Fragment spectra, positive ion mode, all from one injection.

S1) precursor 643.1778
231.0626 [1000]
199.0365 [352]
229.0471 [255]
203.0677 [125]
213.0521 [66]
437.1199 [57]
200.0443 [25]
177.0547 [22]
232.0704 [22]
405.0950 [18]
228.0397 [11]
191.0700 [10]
Likely formula C33H32O12 ([M+Na]+, ion C33H32NaO12+). Estimated probability 0.80. Observed at 5.3 min.
Annotated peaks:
199.0365 C10H8NaO3+
203.0677 C10H12NaO3+
213.0521 C11H10NaO3+
229.0471 C11H10NaO4+
231.0626 C11H12NaO4+
437.1199 C22H22NaO8+

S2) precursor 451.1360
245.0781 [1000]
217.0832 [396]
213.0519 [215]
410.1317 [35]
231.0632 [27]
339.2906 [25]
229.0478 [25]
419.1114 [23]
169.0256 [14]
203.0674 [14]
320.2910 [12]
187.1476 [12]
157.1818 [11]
Likely formula C23H24O8 ([M+Na]+, ion C23H24NaO8+). Estimated probability 0.87. Observed at 5.3 min.
Annotated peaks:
213.0519 C11H10NaO3+
217.0832 C11H14NaO3+
245.0781 C12H14NaO4+

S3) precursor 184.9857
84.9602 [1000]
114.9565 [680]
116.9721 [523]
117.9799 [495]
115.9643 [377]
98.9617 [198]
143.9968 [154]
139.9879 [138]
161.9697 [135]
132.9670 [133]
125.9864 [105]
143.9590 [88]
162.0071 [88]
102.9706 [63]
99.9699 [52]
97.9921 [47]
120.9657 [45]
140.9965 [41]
Reads as inorganic or metal-containing ion. Estimated probability 0.80. Observed at 5.3 min.

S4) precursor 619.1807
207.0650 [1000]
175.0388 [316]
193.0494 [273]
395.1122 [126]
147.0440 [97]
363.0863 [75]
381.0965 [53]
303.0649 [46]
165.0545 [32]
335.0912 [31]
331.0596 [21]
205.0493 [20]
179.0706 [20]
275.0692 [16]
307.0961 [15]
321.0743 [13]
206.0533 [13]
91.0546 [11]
Best ion formula, uncertain: C33H31O12+. Estimated probability 0.75. Observed at 5.3 min.
Annotated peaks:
147.0440 C9H7O2+
175.0388 C10H7O3+
193.0494 C10H9O4+
207.0650 C11H11O4+
303.0649 C19H11O4+
363.0863 C21H15O6+
381.0965 C21H17O7+
395.1122 C22H19O7+

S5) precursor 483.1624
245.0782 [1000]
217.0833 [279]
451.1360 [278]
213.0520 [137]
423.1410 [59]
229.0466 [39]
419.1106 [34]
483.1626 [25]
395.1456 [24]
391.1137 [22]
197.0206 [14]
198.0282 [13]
Best ion formula, uncertain: C24H28NaO9+. Estimated probability 0.62. Observed at 5.4 min.
Ranked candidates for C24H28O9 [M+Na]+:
COC(=O)C=CC1=CC2C(=O)C(OC)(OC)C1C(C(=O)OC)C2c1ccc(OC)c(OC)c1, p=36%
not listed, p=64%
Annotated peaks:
213.0520 C11H10NaO3+
217.0833 C11H14NaO3+
245.0782 C12H14NaO4+
423.1410 C22H24NaO7+
451.1360 C23H24NaO8+
483.1626 precursor

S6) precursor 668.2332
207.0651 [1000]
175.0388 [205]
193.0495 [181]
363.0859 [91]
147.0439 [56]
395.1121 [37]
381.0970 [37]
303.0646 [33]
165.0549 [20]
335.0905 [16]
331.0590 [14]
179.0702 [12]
Best ion formula, uncertain: C34H38NO13+. Estimated probability 0.70. Observed at 5.4 min.
Annotated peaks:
147.0439 C9H7O2+
175.0388 C10H7O3+
193.0495 C10H9O4+
207.0651 C11H11O4+
363.0859 C21H15O6+

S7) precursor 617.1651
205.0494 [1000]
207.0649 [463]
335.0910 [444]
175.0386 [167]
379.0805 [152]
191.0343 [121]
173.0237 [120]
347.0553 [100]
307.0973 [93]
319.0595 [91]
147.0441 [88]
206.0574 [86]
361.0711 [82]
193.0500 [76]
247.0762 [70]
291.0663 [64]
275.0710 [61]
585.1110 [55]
Ranked ion formulas (unconfirmed): C33H29O12+ (94% of fragment height). If right, neutral C33H28O12, [M+H]+. If C33H29O12+: assigned ions: 379.0805 C21H15O7+, 361.0711 C21H13O6+, 347.0553 C20H11O6+, 335.0910 C20H15O5+, 319.0595 C19H11O5+, 307.0973 C19H15O4+, 291.0663 C18H11O4+, 275.0710 C18H11O3+, 247.0762 C17H11O2+, 207.0649 C11H11O4+, 205.0494 C11H9O4+, 193.0500 C10H9O4+, 191.0343 C10H7O4+, 175.0386 C10H7O3+, 147.0441 C9H7O2+. Observed at 5.4 min.

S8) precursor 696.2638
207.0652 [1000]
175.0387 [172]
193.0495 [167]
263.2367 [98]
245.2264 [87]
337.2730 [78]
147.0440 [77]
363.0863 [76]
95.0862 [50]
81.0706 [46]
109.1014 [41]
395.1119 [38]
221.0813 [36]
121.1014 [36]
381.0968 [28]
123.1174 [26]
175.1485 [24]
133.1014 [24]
Small ions: 95.0862 C7H11+. Ranked ion formulas (unconfirmed): C36H42NO13+ (97% of fragment height). Observed at 5.4 min.

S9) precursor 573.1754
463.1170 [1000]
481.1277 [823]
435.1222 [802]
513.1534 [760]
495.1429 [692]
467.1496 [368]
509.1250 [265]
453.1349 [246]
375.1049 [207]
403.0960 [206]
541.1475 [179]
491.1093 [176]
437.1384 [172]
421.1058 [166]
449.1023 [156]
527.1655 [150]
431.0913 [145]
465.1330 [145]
Best ion formula, uncertain: C32H29O10+. Estimated probability 0.70. Observed at 5.4 min.
Annotated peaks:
435.1222 C28H19O5+
437.1384 C28H21O5+
453.1349 C28H21O6+
463.1170 C29H19O6+
465.1330 C29H21O6+
467.1496 C29H23O6+
481.1277 C29H21O7+
495.1429 C30H23O7+
509.1250 C30H21O8+
513.1534 C30H25O8+

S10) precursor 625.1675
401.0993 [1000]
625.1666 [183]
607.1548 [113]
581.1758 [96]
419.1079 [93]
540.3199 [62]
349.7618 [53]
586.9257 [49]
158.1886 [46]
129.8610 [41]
Best ion formula, uncertain: C33H30NaO11+. This ion alone may not settle the call. Estimated probability 0.79. Observed at 5.4 min.
Annotated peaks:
401.0993 C22H18NaO6+
625.1666 precursor

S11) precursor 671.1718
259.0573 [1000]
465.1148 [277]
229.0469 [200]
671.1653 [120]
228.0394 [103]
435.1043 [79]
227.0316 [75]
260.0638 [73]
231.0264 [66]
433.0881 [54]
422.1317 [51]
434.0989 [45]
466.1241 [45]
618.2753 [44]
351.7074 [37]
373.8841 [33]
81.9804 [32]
Best ion formula, uncertain: C34H32NaO13+. Estimated probability 0.66. Observed at 5.4 min.
Annotated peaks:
227.0316 C11H8NaO4+
228.0394 C11H9NaO4+•
229.0469 C11H10NaO4+
231.0264 C10H8NaO5+
259.0573 C12H12NaO5+
435.1043 C22H20NaO8+
465.1148 C23H22NaO9+

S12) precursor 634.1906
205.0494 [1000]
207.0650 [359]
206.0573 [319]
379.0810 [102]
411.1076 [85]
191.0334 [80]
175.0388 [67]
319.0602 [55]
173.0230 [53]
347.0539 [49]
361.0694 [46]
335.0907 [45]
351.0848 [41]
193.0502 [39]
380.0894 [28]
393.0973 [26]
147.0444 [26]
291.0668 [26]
Best ion formula, uncertain: C33H32NO12+. Estimated probability 0.61. Observed at 5.5 min.
Annotated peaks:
175.0388 C10H7O3+
191.0334 C10H7O4+
205.0494 C11H9O4+
206.0573 C11H10O4+•
207.0650 C11H11O4+
319.0602 C19H11O5+
335.0907 C20H15O5+
379.0810 C21H15O7+
411.1076 C22H19O8+

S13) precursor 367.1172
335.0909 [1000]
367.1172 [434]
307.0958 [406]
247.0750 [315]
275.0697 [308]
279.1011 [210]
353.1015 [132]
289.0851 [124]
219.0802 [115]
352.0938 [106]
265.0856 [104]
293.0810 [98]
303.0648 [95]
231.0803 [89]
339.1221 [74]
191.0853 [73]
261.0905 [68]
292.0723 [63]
Likely formula C21H18O6 ([M+H]+, ion C21H19O6+). Estimated probability 0.83. Observed at 5.5 min.
Annotated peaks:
191.0853 C15H11+
219.0802 C16H11O+
231.0803 C17H11O+
247.0750 C17H11O2+
261.0905 C18H13O2+
265.0856 C17H13O3+
275.0697 C18H11O3+
279.1011 C18H15O3+
293.0810 C18H13O4+
303.0648 C19H11O4+
335.0909 C20H15O5+
339.1221 C20H19O5+
352.0938 C20H16O6+•
353.1015 C20H17O6+
367.1172 precursor

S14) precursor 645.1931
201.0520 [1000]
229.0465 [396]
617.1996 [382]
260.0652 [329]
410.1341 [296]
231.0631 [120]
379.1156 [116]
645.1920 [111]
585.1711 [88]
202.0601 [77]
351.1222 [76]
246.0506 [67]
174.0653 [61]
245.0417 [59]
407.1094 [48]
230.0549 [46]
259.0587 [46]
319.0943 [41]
Best ion formula, uncertain: C33H34NaO12+. This ion alone may not settle the call. Estimated probability 0.50. Observed at 5.5 min.
Annotated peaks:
201.0520 C10H10NaO3+
229.0465 C11H10NaO4+
231.0631 C11H12NaO4+
245.0417 C11H10NaO5+
259.0587 C12H12NaO5+
260.0652 C12H13NaO5+•
319.0943 C18H16NaO4+
351.1222 C21H19O5+
379.1156 C20H20NaO6+
407.1094 C21H20NaO7+
410.1341 C21H23NaO7+•
617.1996 C32H34NaO11+
645.1920 precursor

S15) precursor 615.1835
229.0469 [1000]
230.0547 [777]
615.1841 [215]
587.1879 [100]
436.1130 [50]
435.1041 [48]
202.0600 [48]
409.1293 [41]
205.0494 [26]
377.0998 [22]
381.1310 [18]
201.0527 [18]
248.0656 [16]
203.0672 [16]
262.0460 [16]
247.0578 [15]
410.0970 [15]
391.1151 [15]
Best ion formula, uncertain: C32H32NaO11+. Estimated probability 0.61. Observed at 5.5 min.
Annotated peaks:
229.0469 C11H10NaO4+
230.0547 C11H11NaO4+•
409.1293 C23H21O7+
435.1041 C22H20NaO8+
587.1879 C31H32NaO10+
615.1841 precursor

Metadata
Species: Stachytarpheta cayennensis
Mass spectrometer: Q Exactive
Sample: latitude and longitude as deposited: 21.64 N, 158.06 W; material: plant; method: C18 reverse phase, positive mode, Q Exactive; extract: methanol-water (4:1)
Project: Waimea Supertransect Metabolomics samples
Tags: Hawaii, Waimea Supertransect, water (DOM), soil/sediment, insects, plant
